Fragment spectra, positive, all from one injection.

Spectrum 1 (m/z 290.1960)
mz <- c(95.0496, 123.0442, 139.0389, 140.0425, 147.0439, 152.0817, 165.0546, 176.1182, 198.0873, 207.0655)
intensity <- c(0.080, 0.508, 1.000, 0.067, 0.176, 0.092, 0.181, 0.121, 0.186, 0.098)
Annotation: By mass alone: 152.0817 C7H10N3O+. No formula scored well. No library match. Eluted at 0.8 min.

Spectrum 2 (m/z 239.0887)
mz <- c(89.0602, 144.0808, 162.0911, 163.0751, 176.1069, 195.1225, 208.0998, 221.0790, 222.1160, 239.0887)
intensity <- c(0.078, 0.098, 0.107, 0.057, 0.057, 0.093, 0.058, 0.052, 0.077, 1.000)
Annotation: Mass differences fit H2O to 221.0790. By mass alone: 144.0808 C10H10N+, 89.0602 C4H9O2+. Commonly read as 89.0602 (polyethylene glycol unit), though other structures fit. No formula scored well. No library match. Eluted at 0.8 min.

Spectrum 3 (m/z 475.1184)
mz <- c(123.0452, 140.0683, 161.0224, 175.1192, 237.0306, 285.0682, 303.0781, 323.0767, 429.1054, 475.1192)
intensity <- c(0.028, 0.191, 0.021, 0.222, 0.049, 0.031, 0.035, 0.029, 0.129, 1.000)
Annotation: The ion is C21H24NaO11+. This ion alone may not settle the call. Eluted at 0.9 min.

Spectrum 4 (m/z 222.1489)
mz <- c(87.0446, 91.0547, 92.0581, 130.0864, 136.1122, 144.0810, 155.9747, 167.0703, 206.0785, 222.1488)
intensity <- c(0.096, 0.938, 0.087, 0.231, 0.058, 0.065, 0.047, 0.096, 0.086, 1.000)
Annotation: Best ion formula, uncertain: C13H20NO2+. Eluted at 0.9 min.

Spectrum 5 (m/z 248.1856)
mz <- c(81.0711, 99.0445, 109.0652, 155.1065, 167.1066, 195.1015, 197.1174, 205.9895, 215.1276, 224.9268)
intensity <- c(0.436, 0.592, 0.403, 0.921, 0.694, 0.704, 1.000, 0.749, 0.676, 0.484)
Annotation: Peaks explained: 167.1066 C10H15O2+, 155.1065 C9H15O2+, 99.0445 C5H7O2+. Ion C12H26NO4+, likely [M+NH4]+ of C12H22O4; structure open. Some main peaks are unassigned, so the spectrum may be mixed. Eluted at 0.9 min.

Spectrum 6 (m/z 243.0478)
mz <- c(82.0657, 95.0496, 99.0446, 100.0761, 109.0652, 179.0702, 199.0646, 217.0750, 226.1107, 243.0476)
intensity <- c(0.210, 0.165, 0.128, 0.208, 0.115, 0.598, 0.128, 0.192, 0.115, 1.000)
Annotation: By mass alone: 99.0446 C5H7O2+. No formula scored well. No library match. Eluted at 0.9 min.

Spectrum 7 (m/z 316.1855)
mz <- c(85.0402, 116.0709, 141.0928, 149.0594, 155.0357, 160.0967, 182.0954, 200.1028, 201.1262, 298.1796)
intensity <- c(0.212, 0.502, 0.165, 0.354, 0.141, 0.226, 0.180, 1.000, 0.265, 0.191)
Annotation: By mass alone: 160.0967 C7H14NO3+, 116.0709 C5H10NO2+, 85.0402 C3H5N2O+. No formula scored well. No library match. Eluted at 0.9 min.

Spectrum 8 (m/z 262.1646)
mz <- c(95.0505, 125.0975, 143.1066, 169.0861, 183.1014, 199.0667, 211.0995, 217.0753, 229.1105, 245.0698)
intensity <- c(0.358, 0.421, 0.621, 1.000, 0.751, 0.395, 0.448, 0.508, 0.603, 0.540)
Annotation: Ion C12H24NO5+, likely [M+NH4]+ of C12H20O5; structure open. Eluted at 0.9 min.

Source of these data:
Listed for the study as a whole: Homo sapiens, environmental samples
Instrument: Orbitrap (Q-Exactive)
Study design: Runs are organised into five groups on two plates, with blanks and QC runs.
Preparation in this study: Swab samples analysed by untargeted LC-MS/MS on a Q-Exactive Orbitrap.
Sample: material: swab
